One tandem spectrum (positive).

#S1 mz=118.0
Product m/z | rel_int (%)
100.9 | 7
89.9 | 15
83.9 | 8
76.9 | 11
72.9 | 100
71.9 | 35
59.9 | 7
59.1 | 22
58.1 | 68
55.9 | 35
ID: Likely inorganic or metal-containing ion. This scan alone may not settle the call. tR 10.9 min.

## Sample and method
Instrument: ABI Sciex 5600 TripleTOF
Run type: standard
This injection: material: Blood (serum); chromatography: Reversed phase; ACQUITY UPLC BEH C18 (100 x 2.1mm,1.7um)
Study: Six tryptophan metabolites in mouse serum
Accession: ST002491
